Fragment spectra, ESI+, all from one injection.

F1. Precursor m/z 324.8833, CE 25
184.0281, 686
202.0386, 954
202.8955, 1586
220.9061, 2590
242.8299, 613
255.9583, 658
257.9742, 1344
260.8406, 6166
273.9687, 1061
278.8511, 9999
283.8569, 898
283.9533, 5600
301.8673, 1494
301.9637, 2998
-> Likely inorganic or metal-containing ion. (p = 0.80).

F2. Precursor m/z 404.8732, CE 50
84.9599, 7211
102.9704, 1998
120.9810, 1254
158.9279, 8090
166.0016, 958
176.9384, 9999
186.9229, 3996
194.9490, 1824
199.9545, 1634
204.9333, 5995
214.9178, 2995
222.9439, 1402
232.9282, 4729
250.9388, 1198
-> Likely inorganic or metal-containing ion. (p = 0.65).

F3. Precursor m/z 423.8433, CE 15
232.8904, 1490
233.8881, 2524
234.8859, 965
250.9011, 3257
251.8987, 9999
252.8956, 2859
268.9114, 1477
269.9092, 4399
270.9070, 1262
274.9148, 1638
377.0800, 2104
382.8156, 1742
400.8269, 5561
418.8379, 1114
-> Likely inorganic or metal-containing ion. (p = 0.80).

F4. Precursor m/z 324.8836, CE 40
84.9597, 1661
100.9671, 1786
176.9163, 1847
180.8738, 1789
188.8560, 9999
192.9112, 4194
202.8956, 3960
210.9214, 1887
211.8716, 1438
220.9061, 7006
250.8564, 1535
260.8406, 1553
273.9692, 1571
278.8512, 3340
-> Likely inorganic or metal-containing ion. (p = 0.65).

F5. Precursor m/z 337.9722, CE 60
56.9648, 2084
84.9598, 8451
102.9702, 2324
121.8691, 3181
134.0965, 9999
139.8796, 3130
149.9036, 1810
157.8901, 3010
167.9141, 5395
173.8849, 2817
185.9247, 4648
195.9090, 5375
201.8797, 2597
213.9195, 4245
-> Likely inorganic or metal-containing ion. (p = 0.80).

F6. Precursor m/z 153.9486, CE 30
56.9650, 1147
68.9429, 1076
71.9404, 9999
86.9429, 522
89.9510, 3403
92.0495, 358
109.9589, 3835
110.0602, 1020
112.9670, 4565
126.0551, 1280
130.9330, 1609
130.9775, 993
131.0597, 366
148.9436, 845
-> Likely inorganic or metal-containing ion. (p = 0.80).

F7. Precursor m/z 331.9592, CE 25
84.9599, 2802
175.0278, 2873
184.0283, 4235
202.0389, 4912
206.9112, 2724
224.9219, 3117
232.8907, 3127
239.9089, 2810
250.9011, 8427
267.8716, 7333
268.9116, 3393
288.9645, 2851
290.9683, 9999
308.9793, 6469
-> Likely inorganic or metal-containing ion. (p = 0.80).

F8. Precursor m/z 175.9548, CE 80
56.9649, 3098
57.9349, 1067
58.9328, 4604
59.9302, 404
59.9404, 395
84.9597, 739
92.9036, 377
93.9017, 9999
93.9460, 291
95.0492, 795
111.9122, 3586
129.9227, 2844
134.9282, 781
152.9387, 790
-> Likely inorganic or metal-containing ion. (p = 0.80).

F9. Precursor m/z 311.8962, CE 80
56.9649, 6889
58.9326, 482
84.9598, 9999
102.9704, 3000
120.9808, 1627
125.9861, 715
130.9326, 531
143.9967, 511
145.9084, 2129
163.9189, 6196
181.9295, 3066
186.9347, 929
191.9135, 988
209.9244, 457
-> Likely inorganic or metal-containing ion. (p = 0.65).

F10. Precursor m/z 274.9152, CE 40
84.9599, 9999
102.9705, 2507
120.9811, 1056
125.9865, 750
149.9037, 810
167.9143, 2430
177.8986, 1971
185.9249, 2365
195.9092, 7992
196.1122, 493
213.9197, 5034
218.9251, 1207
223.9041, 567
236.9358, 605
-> Likely inorganic or metal-containing ion. (p = 0.80).

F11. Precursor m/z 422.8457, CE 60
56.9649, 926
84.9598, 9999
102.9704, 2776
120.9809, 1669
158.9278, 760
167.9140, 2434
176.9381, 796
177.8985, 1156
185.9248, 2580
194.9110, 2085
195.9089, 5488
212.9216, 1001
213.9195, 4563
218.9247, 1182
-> Likely inorganic or metal-containing ion. (p = 0.80).

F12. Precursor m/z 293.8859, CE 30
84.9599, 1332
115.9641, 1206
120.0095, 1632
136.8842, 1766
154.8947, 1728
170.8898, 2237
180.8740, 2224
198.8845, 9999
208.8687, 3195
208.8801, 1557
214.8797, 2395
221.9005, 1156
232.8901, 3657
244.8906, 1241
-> Likely inorganic or metal-containing ion. (p = 0.80).

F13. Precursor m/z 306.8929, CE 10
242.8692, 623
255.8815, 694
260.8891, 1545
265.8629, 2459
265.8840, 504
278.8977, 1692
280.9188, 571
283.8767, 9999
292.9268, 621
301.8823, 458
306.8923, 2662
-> Likely inorganic or metal-containing ion. (p = 0.80).

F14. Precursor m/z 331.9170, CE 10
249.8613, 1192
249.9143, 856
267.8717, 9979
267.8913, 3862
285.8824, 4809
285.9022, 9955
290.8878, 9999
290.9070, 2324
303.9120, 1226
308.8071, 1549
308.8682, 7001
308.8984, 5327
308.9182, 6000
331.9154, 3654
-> Likely inorganic or metal-containing ion. (p = 0.80).

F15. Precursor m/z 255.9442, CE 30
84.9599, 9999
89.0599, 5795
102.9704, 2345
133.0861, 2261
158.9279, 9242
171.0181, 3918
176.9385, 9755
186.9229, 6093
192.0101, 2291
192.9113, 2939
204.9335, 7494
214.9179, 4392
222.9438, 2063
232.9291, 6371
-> Likely inorganic or metal-containing ion. (p = 0.80).

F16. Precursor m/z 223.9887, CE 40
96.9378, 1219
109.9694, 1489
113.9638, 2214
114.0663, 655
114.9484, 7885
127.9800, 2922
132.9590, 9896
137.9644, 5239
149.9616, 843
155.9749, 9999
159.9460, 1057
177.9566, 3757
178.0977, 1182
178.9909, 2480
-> Likely inorganic or metal-containing ion. (p = 0.80).

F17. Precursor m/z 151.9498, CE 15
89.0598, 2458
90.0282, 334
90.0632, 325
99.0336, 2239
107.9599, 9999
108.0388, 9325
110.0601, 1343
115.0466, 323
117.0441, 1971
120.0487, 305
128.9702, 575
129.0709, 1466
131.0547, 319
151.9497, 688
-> Mass differences fit CO2 to 107.9599. No formula scored well. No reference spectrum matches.

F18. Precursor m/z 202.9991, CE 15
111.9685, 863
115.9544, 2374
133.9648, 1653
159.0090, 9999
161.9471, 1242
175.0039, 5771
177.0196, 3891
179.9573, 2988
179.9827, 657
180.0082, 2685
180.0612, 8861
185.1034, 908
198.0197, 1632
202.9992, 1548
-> Likely metal adduct ion. (p = 0.57).

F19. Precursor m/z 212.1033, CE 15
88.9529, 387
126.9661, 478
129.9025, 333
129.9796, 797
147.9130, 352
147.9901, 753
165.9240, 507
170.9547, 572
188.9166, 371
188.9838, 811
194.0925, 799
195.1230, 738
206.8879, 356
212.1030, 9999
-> Best ion formula, uncertain: C9H14N3O3+.

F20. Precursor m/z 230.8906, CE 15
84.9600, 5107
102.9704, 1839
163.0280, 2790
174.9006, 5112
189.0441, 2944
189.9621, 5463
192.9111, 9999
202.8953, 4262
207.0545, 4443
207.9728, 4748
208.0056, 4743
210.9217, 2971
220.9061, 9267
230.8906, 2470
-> Likely inorganic or metal-containing ion. (p = 0.80).

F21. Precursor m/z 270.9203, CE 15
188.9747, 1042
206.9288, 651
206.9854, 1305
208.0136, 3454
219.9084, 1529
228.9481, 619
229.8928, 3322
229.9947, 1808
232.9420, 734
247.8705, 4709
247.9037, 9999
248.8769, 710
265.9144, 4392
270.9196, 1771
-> Likely inorganic or metal-containing ion. (p = 0.65).

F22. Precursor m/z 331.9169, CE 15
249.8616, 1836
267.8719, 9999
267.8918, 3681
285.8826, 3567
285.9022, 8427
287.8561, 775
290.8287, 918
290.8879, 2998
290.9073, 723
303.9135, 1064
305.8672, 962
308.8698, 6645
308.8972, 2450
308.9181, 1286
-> Likely inorganic or metal-containing ion. (p = 0.80).

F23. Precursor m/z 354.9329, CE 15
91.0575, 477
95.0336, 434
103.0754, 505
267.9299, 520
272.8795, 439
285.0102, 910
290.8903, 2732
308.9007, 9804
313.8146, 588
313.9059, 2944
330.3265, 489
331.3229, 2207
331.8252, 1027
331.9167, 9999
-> Likely inorganic or metal-containing ion. (p = 0.80).

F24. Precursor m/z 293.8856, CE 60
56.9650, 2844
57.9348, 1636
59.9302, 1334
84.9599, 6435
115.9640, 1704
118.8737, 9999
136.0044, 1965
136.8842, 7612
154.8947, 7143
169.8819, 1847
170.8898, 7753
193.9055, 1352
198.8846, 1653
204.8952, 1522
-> Likely inorganic or metal-containing ion. (p = 0.65).

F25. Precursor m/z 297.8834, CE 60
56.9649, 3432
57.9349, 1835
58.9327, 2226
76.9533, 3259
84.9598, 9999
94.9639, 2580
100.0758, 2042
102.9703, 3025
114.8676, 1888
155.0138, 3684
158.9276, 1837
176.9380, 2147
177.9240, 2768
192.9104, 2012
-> Likely inorganic or metal-containing ion. (p = 0.80).

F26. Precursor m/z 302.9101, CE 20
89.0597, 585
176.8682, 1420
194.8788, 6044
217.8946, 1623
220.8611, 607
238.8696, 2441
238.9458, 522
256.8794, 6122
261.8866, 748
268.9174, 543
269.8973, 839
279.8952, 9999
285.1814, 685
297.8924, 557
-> Likely inorganic or metal-containing ion. (p = 0.80).

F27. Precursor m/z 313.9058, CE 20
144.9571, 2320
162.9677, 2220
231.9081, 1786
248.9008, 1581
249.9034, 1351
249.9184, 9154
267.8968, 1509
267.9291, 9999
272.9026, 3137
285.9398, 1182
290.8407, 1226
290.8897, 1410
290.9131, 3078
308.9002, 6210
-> Likely inorganic or metal-containing ion. (p = 0.80).

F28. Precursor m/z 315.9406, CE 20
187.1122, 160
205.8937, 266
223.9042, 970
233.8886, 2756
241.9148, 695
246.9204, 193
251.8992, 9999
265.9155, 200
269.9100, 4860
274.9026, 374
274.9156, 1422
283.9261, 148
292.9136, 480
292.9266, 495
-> Likely inorganic or metal-containing ion. (p = 0.80).

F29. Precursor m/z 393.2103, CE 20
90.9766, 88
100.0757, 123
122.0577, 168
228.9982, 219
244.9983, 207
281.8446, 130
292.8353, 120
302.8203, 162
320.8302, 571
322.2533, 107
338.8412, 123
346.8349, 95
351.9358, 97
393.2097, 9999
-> Composition C16H34NaO9+; not identified further. A better scan would help confirm this.

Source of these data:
Species named by the depositors: Homo sapiens
Title: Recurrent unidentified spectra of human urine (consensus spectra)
